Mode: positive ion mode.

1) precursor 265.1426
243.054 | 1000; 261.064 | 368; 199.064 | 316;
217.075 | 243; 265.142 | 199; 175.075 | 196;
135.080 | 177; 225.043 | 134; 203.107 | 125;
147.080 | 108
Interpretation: Composition C15H21O4+; not identified further. This scan alone may not settle the call. Some main peaks are unassigned, so the spectrum may be mixed. Elutes at 2.0 min.

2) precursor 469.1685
469.168 | 1000 (precursor); 155.070 | 400 (C8H11O3+); 232.071 | 280 (C11H13NaO4+•);
209.080 | 249; 140.068 | 246; 181.050 | 245 (C9H9O4+);
243.086 | 215 (C11H15O6+); 191.070 | 146 (C11H11O3+); 140.047 | 141 (C7H8O3+•);
149.060 | 123 (C9H9O2+)
Interpretation: [M+Na]+ of C20H30O11; a weak lead is COc1cc(C=CCO)cc(OC)c1OC(CO)COC1OC(CO)C(O)C(O)C1O or something close to it. Estimated probability 0.51. Elutes at 2.0 min.
Chance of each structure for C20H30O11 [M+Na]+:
COc1cc(C=CCO)cc(OC)c1OC(CO)COC1OC(CO)C(O)C(O)C1O, p=0.41
other, p=0.59

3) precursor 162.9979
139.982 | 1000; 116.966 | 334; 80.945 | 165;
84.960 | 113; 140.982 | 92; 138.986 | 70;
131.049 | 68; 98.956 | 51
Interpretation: Reads as inorganic or metal-containing ion. Estimated probability 0.80. Elutes at 1.9 min.

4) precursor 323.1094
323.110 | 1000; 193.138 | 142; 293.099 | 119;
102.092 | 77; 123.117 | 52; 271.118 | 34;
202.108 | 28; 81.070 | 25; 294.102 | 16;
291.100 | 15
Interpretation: Composition C14H20NaO7+; not identified further. This ion alone may not settle the call. Elutes at 2.0 min.

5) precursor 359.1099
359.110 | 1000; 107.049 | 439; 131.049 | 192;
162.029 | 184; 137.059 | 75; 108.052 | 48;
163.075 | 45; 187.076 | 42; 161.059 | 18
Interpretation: Formula: undetermined. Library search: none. Elutes at 2.0 min.

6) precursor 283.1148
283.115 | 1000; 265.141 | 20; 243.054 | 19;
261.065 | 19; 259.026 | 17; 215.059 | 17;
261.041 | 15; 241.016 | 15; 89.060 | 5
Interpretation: Ion formula probably C12H20NaO6+. This scan alone may not settle the call. Elutes at 2.0 min.

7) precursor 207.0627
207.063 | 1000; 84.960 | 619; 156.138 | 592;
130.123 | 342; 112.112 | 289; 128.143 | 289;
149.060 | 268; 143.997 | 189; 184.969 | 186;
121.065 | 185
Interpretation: Composition C9H12NaO4+; not identified further. This scan alone may not settle the call. Some main peaks are unassigned, so the spectrum may be mixed. Elutes at 1.9 min.

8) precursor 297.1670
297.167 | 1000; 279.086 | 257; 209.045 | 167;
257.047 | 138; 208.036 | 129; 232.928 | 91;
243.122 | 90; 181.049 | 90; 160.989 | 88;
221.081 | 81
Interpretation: Formula: undetermined. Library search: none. Elutes at 2.2 min.

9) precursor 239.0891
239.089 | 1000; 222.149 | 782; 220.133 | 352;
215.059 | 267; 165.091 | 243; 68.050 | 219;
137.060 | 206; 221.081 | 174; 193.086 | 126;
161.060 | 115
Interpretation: Ion formula probably C10H16NaO5+. This ion alone may not settle the call. Elutes at 2.2 min.

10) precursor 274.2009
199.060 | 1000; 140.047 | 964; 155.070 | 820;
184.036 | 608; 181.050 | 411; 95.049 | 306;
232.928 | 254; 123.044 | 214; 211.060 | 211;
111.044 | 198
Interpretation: Composition C14H28NO4+; not identified further. This scan alone may not settle the call. Some main peaks are unassigned, so the spectrum may be mixed. Elutes at 1.9 min.

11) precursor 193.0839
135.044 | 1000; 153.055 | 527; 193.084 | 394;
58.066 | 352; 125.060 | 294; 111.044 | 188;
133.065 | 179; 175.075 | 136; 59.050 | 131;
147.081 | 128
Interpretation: Ion formula probably C9H14NaO3+. This ion alone may not settle the call. Elutes at 2.1 min.

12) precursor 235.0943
235.094 | 1000 (precursor); 187.076 | 414; 135.081 | 302 (C9H11O+);
101.060 | 240 (C5H9O2+); 177.055 | 157; 57.070 | 137 (C4H9+);
179.106 | 125; 189.091 | 83; 153.091 | 79 (C9H13O2+);
210.951 | 78
Interpretation: Ion formula probably C11H16NaO4+. This spectrum alone may not be enough to confirm it. Estimated probability 0.59. Elutes at 2.0 min.

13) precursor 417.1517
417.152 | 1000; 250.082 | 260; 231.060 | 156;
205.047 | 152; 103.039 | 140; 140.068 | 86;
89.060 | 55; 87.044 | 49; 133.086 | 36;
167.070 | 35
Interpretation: By mass alone: 103.039 C4H7O3+, 89.060 C4H9O2+, 87.044 C4H7O2+. Commonly read as 89.060 (polyethylene glycol unit), though other structures fit. Formula: undetermined. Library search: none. Elutes at 2.0 min.

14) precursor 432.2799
89.060 | 1000 (C4H9O2+); 133.086 | 687 (C6H13O3+); 177.112 | 188 (C8H17O4+);
415.254 | 134 (C18H39O10+); 134.089 | 49; 87.044 | 47 (C4H7O2+)
Interpretation: [M+NH4]+ of C18H38O10, probably Nonaethylene glycol, OCCOCCOCCOCCOCCOCCOCCOCCOCCO. Likely class: Organooxygen compounds. Estimated probability 0.88. Elutes at 2.1 min.
Chance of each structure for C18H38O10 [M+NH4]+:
Nonaethylene glycol, OCCOCCOCCOCCOCCOCCOCCOCCOCCO, p=0.88
other, p=0.12

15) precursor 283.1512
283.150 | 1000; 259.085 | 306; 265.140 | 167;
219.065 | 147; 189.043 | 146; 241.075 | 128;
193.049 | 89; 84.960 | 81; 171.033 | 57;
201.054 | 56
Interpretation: Ion formula probably C13H24NaO5+. This scan alone may not settle the call. Elutes at 2.1 min.

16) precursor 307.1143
307.115 | 1000 (precursor); 275.089 | 529 (C13H16NaO5+); 202.060 | 431 (C10H11NaO3+•);
276.092 | 94; 157.050 | 71 (C7H9O4+); 97.029 | 63 (C5H5O2+);
203.064 | 46
Interpretation: Ion C14H20NaO6+, likely [M+Na]+ of C14H20O6; structure open. Estimated probability 0.82. Elutes at 2.1 min.

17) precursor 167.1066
84.960 | 1000; 107.086 | 332 (C8H11+); 149.096 | 294 (C10H13O+);
125.060 | 254 (C7H9O2+); 121.101 | 231 (C9H13+); 102.970 | 198;
93.070 | 132 (C7H9+); 79.054 | 119 (C6H7+); 121.065 | 114 (C8H9O+);
167.107 | 91 (precursor)
Interpretation: Composition C10H15O2+; not identified further. Estimated probability 1.00. Elutes at 2.1 min.

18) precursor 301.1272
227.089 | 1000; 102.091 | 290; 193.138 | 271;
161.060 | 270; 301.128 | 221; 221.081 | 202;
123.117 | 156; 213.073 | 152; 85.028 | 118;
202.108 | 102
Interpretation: Ion formula probably C14H21O7+. This scan alone may not settle the call. Elutes at 2.2 min.

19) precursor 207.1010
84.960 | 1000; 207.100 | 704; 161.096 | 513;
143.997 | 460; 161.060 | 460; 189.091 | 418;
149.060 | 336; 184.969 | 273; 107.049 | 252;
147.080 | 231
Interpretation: Losses from the precursor: H2O to 189.091, CH2O2 to 161.096, C2H6O to 161.060, C2H4O2 to 147.080. Formula: undetermined. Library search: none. Elutes at 2.1 min.

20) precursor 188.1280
153.091 | 1000 (C9H13O2+); 135.080 | 568 (C9H11O+); 171.102 | 435 (C9H15O3+);
93.070 | 314 (C7H9+); 107.086 | 286 (C8H11+); 55.935 | 175;
123.080 | 162 (C8H11O+); 163.940 | 153; 125.096 | 149 (C8H13O+);
111.080 | 140 (C7H11O+)
Interpretation: Ion C9H18NO3+, likely [M+NH4]+ of C9H14O3; structure open. Estimated probability 0.85. Elutes at 1.9 min.

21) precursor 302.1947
137.060 | 1000 (C8H9O2+); 181.066 | 243; 261.065 | 241;
155.070 | 238 (C8H11O3+); 302.198 | 146 (precursor); 267.121 | 137;
215.059 | 130; 243.053 | 115; 285.071 | 105;
81.070 | 102 (C6H9+)
Interpretation: Ion formula probably C15H28NO5+. This scan alone may not settle the call. Estimated probability 0.76. Elutes at 2.0 min.

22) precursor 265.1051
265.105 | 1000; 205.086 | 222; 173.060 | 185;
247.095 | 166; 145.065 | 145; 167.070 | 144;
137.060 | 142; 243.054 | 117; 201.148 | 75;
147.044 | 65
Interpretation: Losses from the precursor: H2O to 247.095. Formula candidates: C14H17O5+, score 0.81. Under C14H17O5+: peaks explained: 247.095 C14H15O4+, 205.086 C12H13O3+, 173.060 C11H9O2+, 167.070 C9H11O3+, 147.044 C9H7O2+, 145.065 C10H9O+, 137.060 C8H9O2+. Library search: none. Elutes at 2.0 min.

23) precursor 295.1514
295.151 | 1000 (precursor); 243.122 | 71 (C12H19O5+); 255.054 | 56;
273.064 | 55; 187.096 | 46 (C9H15O4+); 113.060 | 41 (C6H9O2+);
67.054 | 38 (C5H7+); 179.107 | 36 (C11H15O2+); 95.085 | 21 (C7H11+);
273.098 | 20
Interpretation: Ion formula probably C14H24NaO5+. This spectrum alone may not be enough to confirm it. Estimated probability 0.65. Elutes at 2.2 min.

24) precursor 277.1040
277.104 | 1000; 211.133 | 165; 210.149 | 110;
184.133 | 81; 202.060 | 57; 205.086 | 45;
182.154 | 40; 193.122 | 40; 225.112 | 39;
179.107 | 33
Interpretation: Formula: undetermined. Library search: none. Elutes at 1.9 min.

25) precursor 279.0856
279.086 | 1000 (precursor); 209.117 | 423; 221.081 | 296 (C12H13O4+);
227.128 | 263; 225.112 | 241; 179.107 | 222 (C11H15O2+);
181.049 | 189 (C9H9O4+); 207.101 | 156 (C12H15O3+); 149.023 | 149 (C8H5O3+);
191.106 | 129 (C12H15O2+)
Interpretation: Ion formula probably C14H15O6+. This ion alone may not settle the call. Estimated probability 0.60. Elutes at 2.2 min.

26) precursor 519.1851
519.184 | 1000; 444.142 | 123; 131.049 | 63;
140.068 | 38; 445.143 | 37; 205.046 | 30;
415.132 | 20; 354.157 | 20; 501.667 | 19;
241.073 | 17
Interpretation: Composition C26H31O11+; not identified further. This scan alone may not settle the call. Elutes at 2.1 min.

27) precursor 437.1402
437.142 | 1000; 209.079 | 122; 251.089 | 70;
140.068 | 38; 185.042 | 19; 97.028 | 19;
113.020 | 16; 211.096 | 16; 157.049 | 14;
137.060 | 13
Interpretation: Ion formula probably C21H25O10+. This scan alone may not settle the call. Elutes at 2.1 min.

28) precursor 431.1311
175.037 | 1000 (C8H8NaO3+); 431.132 | 971 (precursor); 401.122 | 192 (C19H22NaO8+);
176.040 | 103; 201.053 | 71 (C10H10NaO3+); 236.066 | 70;
140.068 | 49; 187.036 | 49 (C9H8NaO3+); 402.125 | 48;
218.056 | 43
Interpretation: Ion C20H24NaO9+, likely [M+Na]+ of C20H24O9; structure open. Estimated probability 0.86. Elutes at 1.9 min.
Chance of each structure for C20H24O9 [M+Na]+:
COc1cc(C(=O)C(CO)Oc2ccc(C(O)C(O)CO)cc2OC)ccc1O (in silico), p=0.15
other, p=0.85

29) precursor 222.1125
222.113 | 1000 (precursor); 119.049 | 533 (C8H7O+); 178.123 | 435 (C11H16NO+);
58.066 | 377 (C3H8N+); 159.102 | 366; 90.977 | 312;
91.054 | 233 (C7H7+); 177.091 | 226 (C11H13O2+); 163.039 | 225 (C9H7O3+);
95.085 | 204 (C7H11+)
Interpretation: Ion C12H16NO3+, likely [M+H]+ of C12H15NO3; structure open. Estimated probability 0.72. Elutes at 2.0 min.

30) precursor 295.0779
295.079 | 1000 (precursor); 220.071 | 617 (C10H13NaO4+•); 273.064 | 384;
263.052 | 354 (C11H12NaO6+); 255.054 | 314; 243.122 | 235;
96.044 | 216; 235.057 | 147 (C10H12NaO5+); 231.026 | 135;
93.070 | 124 (C7H9+)
Interpretation: Ion C12H16NaO7+, likely [M+Na]+ of C12H16O7; structure open. This scan alone may not settle the call. Estimated probability 0.86. Elutes at 2.0 min.

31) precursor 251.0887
251.089 | 1000 (precursor); 209.078 | 297 (C9H14NaO4+); 104.107 | 110;
229.037 | 64; 233.080 | 31; 84.960 | 31;
210.081 | 30; 81.070 | 27 (C6H9+); 234.076 | 22;
191.069 | 22 (C11H11O3+)
Interpretation: Ion formula probably C11H16NaO5+. Estimated probability 0.82. Elutes at 2.0 min.

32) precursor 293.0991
293.099 | 1000 (precursor); 265.036 | 28; 251.089 | 14 (C11H16NaO5+);
247.025 | 7; 79.055 | 6 (C6H7+); 163.074 | 6 (C8H12NaO2+);
123.079 | 5 (C8H11O+); 95.085 | 5 (C7H11+)
Interpretation: Ion formula probably C13H18NaO6+. Estimated probability 0.51. Elutes at 2.0 min.

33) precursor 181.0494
153.055 | 1000 (C8H9O3+); 181.050 | 926 (precursor); 121.028 | 417 (C7H5O2+);
149.023 | 198 (C8H5O3+); 167.034 | 195 (C8H7O4+); 93.034 | 162 (C6H5O+);
121.065 | 122; 135.080 | 91; 154.058 | 85;
65.039 | 80 (C5H5+)
Interpretation: Ion C9H9O4+, likely [M+H]+ of C9H8O4; structure open. Estimated probability 0.75. Elutes at 1.9 min.

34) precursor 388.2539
89.060 | 1000 (C4H9O2+); 133.086 | 649 (C6H13O3+); 371.228 | 203 (C16H35O9+);
177.112 | 170 (C8H17O4+); 372.229 | 56; 95.085 | 44 (C7H11+)
Interpretation: [M+NH4]+ of C16H34O9, probably Octaethylene glycol, OCCOCCOCCOCCOCCOCCOCCOCCO. Likely class: Organooxygen compounds. Estimated probability 0.89. Elutes at 2.0 min.
Chance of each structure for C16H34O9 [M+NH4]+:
Octaethylene glycol, OCCOCCOCCOCCOCCOCCOCCOCCO, p=0.89
other, p=0.11

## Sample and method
Species: Mus musculus
MS platform: Q Exactive
Study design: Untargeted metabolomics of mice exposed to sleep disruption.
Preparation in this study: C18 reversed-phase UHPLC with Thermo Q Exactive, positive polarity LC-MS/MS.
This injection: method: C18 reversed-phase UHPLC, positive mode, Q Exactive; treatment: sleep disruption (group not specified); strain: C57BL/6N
Study: ONR MouseStudy
